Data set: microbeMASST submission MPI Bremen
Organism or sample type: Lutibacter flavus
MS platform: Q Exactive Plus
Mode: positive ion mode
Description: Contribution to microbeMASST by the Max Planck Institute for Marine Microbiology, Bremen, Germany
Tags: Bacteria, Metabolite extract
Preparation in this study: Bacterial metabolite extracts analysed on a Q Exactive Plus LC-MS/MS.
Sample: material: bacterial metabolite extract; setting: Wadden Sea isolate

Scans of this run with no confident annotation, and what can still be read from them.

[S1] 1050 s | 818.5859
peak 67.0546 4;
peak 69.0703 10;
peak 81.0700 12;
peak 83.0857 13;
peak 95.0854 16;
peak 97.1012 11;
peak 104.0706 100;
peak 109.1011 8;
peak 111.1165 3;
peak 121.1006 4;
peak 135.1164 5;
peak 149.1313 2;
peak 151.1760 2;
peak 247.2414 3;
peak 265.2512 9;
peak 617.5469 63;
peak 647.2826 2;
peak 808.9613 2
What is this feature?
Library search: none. Formula: undetermined. Small ions: 109.1011 C8H13+, 104.0706 C4H10NO2+, 97.1012 C7H13+, 95.0854 C7H11+, 83.0857 C6H11+, 81.0700 C6H9+, 69.0703 C5H9+.

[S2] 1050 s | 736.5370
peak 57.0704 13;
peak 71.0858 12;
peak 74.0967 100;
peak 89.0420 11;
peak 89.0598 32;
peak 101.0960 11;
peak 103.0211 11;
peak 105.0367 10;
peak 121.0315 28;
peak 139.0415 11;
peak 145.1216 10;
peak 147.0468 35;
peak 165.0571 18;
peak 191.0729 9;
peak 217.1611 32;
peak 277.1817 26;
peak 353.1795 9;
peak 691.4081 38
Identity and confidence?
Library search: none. Formula: undetermined. Small ions: 101.0960 C6H13O+, 89.0598 C4H9O2+, 74.0967 C4H12N+, 71.0858 C5H11+, 57.0704 C4H9+.

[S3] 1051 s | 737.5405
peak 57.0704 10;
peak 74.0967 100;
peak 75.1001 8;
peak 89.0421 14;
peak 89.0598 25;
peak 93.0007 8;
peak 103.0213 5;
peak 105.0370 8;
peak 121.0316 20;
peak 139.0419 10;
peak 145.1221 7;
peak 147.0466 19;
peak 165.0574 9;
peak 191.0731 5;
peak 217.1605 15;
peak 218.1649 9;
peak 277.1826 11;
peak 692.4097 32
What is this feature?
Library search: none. Formula: undetermined. Small ions: 145.1221 C8H17O2+, 89.0598 C4H9O2+, 74.0967 C4H12N+, 57.0704 C4H9+.

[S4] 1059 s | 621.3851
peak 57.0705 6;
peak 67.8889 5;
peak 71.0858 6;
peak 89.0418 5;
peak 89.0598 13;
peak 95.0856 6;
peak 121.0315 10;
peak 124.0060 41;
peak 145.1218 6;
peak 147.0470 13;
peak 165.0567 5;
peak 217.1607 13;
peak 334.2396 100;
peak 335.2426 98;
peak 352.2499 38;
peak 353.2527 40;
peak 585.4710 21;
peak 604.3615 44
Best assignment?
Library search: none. Formula: undetermined. Neutral losses: NH3 to 604.3615. Small ions: 145.1218 C8H17O2+, 95.0856 C7H11+, 89.0598 C4H9O2+, 71.0858 C5H11+.

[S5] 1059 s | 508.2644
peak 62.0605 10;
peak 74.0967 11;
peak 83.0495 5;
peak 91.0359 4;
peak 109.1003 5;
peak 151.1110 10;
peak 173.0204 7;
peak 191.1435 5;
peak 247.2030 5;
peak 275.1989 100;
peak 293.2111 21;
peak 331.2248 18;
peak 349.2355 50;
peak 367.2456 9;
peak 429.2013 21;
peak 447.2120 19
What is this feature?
C23H43NO9P+; most likely C23H42NO9P as [M+H]+. No structure assigned. Class: Glycerophospholipids. Estimated probability 0.77.
Structure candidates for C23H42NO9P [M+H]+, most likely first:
CCCc1oc(CCCCCCCCC(=O)OC(CO)COP(=O)(O)OCCN)c(CO)c1C (in silico) (13%)
not listed (87%)
Peaks:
62.0605 = C2H8NO+
74.0967 = C4H12N+
83.0495 = C5H7O+
109.1003 = C8H13+
151.1110 = C10H15O+
173.0204 = C3H10O6P+
191.1435 = C13H19O+
293.2111 = C18H29O3+
349.2355 = C21H33O4+ (loss of C2H10NO5P)
429.2013 = C21H34O7P+ (loss of C2H9NO2)
447.2120 = C21H36O8P+ (loss of C2H7NO)

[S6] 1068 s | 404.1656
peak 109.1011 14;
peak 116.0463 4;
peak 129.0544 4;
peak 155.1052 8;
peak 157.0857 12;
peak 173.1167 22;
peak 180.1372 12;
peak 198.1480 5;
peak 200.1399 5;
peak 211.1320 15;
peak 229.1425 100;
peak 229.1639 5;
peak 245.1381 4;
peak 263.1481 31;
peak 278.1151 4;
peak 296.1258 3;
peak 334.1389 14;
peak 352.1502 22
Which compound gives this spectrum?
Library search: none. Formula: undetermined. Neutral losses: C2H8NO4P to 263.1481. Small ions: 173.1167 C9H17O3+, 157.0857 C8H13O3+, 109.1011 C8H13+.

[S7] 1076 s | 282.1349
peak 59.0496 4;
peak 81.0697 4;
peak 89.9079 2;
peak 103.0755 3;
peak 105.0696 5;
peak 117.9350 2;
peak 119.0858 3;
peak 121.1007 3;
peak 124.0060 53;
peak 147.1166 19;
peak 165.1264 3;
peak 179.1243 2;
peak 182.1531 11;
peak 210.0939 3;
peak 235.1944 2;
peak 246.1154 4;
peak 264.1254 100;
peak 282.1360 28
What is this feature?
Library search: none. Ranked ion formulas (unconfirmed): C11H24NO5S+ (score 0.81, explains 82%). If right, neutral C11H23NO5S, [M+H]+. Assuming C11H24NO5S+: fragments: 264.1254 C11H22NO4S+, 182.1531 C11H20NO+, 147.1166 C11H15+, 124.0060 C2H6NO3S+, 105.0696 C8H9+, 59.0496 C3H7O+. Neutral losses: H2O to 264.1254.

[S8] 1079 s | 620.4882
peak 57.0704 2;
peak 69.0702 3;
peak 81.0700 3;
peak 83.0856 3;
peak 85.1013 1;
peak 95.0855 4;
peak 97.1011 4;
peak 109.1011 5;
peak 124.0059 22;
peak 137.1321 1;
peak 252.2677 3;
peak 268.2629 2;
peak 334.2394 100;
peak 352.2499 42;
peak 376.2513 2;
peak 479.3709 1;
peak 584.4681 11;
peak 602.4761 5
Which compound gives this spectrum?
Tentatively Sulfobacin A, CC(C)CCCCCCCCCCCC(O)CC(=O)NC(CS(=O)(=O)O)C(O)CCCCCCCCCCCC(C)C or a related isomer (C34H69NO6S, [M+H]+). Class: Fatty Acyls. Estimated probability 0.55.
Structure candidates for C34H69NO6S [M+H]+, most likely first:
Sulfobacin A, CC(C)CCCCCCCCCCCC(O)CC(=O)NC(CS(=O)(=O)O)C(O)CCCCCCCCCCCC(C)C (55%)
CCCCCCCCCCCCCCCC(O)C(=O)NC(CS(=O)(=O)O)C(O)CCCCCCCCCCCCCC (9%)
not listed (36%)
Peaks:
109.1011 = C8H13+
124.0059 = C2H6NO3S+
334.2394 = C17H36NO3S+
352.2499 = C17H38NO4S+
584.4681 = C34H66NO4S+ (loss of 2 H2O)
